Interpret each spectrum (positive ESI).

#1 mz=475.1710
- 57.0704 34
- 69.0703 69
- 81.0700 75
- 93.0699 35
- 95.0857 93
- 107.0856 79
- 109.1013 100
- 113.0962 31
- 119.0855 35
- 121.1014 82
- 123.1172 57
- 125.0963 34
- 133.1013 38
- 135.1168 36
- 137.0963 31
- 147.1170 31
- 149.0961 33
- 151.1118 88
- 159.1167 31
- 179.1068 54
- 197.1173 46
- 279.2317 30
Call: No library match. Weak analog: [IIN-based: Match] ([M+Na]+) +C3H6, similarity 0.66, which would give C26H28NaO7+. Candidate ion formulas, none certain: C23H27N2O9+ (100% of fragment height). Fragments with one fitting formula: 159.1167 C12H15+, 147.1170 C11H15+, 135.1168 C10H15+, 133.1013 C10H13+, 123.1172 C9H15+, 121.1014 C9H13+, 119.0855 C9H11+, 109.1013 C8H13+, 107.0856 C8H11+, 95.0857 C7H11+, 93.0699 C7H9+, 81.0700 C6H9+, 69.0703 C5H9+, 57.0704 C4H9+. Observed at 315 s.

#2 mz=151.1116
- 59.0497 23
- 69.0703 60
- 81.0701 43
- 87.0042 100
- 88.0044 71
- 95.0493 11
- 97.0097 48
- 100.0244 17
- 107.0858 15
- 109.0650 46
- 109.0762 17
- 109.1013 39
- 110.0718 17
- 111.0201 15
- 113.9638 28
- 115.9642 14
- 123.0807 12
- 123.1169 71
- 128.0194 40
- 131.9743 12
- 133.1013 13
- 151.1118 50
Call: Ion formula C10H15O+; adduct and structure open. Observed at 330 s.

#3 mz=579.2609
- 59.0496 6 <C3H7O+>
- 70.0656 6 <C4H8N+>
- 81.0702 11 <C6H9+>
- 86.0966 100 <C5H12N+>
- 93.0701 7 <C7H9+>
- 95.0855 14 <C7H11+>
- 101.0711 5 <C4H9N2O+>
- 107.0857 4 <C8H11+>
- 116.0705 41 <C5H10NO2+>
- 119.0856 4 <C9H11+>
- 121.1012 7 <C9H13+>
- 165.1281 4 <C11H17O+>
- 229.1544 17 <C11H21N2O3+>
- 447.2184 5 <C29H27N4O+ loss of C5H8O4>
- 474.2058 5
- 475.2120 5 <C30H27N4O2+ loss of C4H8O3>
- 519.2351 4
- 535.2636 6
- 547.2346 95 <C33H31N4O4+ loss of CH4O>
- 548.2386 27
- 551.2620 5
- 579.2634 52 <precursor>
Call: Likely formula C34H34N4O5 ([M+H]+, ion C34H35N4O5+). Class: Tetrapyrroles and derivatives. Confidence 0.73. Observed at 318 s.

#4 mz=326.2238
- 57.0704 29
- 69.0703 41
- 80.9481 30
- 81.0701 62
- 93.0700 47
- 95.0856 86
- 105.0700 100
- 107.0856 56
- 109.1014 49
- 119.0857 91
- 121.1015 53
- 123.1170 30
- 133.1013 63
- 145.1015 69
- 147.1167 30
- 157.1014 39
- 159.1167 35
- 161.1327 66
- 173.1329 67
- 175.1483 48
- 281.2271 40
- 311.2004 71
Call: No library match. Candidate ion formulas, none certain: C18H33NO2P+ (96% of fragment height). Fragments with one fitting formula: 173.1329 C13H17+, 161.1327 C12H17+, 159.1167 C12H15+, 157.1014 C12H13+, 147.1167 C11H15+, 145.1015 C11H13+, 133.1013 C10H13+, 123.1170 C9H15+, 121.1015 C9H13+, 119.0857 C9H11+, 109.1014 C8H13+, 107.0856 C8H11+, 105.0700 C8H9+, 95.0856 C7H11+, 93.0700 C7H9+, 81.0701 C6H9+, 69.0703 C5H9+, 57.0704 C4H9+. Observed at 327 s.

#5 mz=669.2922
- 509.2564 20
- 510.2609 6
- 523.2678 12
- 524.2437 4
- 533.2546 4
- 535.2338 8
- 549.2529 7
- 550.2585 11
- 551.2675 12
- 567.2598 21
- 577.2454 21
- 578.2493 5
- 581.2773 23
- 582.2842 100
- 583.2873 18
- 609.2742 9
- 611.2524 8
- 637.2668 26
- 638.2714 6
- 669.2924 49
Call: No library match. Candidate ion formulas, none certain: C36H45O12+ (96% of fragment height). Mass differences fit CH4O to 637.2668. Observed at 318 s.

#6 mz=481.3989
- 86.0966 100 <C5H12N+>
- 95.0856 5 <C7H11+>
- 107.0857 5 <C8H11+>
- 109.1016 6 <C8H13+>
- 132.1019 5 <C6H14NO2+>
- 231.1357 7 <C10H19N2O4+>
- 315.1929 42
- 322.3106 10 <C21H40NO+ loss of C7H13NO3>
- 350.3042 5 <C22H40NO2+ loss of C6H13NO2>
- 411.2881 4
Call: Ion formula C28H53N2O4+; adduct and structure open. A better scan would help confirm this. Confidence 0.93. Observed at 324 s.

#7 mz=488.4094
- 67.0546 9 <C5H7+>
- 69.0702 42 <C5H9+>
- 81.0702 21 <C6H9+>
- 89.0599 13
- 93.0702 9 <C7H9+>
- 95.0858 16 <C7H11+>
- 105.0701 9 <C8H9+>
- 107.0856 17 <C8H11+>
- 109.0650 20 <C7H9O+>
- 109.1013 64 <C8H13+>
- 113.0963 18 <C7H13O+>
- 121.0652 9 <C8H9O+>
- 121.1012 19 <C9H13+>
- 123.1169 56 <C9H15+>
- 133.1012 13 <C10H13+>
- 135.1170 10 <C10H15+>
- 147.1169 12 <C11H15+>
- 149.0964 28 <C10H13O+>
- 149.1329 21 <C11H17+>
- 151.1119 100 <C10H15O+>
- 259.2065 20 <C18H27O+>
- 391.3435 9
Call: Likely formula C31H50O3 ([M+NH4]+, ion C31H54NO3+). Confidence 0.72. Observed at 314 s.

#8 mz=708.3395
- 457.2371 5
- 459.2161 5
- 485.2343 21
- 503.2442 4
- 515.2442 21
- 531.2396 64
- 532.2440 10
- 559.2346 22 <C34H31N4O4+ loss of C6H15NO3>
- 591.2610 100 <C35H35N4O5+ loss of C5H11NO2>
- 592.2643 16
Call: Best ion formula, uncertain: C40H46N5O7+. Confidence 0.57. Observed at 316 s.

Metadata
Source given for the study: environmental samples
Instrument: Q Exactive
Preparation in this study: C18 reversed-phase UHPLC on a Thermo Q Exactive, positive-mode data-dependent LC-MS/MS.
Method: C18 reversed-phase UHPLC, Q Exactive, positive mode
Data set: EMP 500 Metabolomics
Tags: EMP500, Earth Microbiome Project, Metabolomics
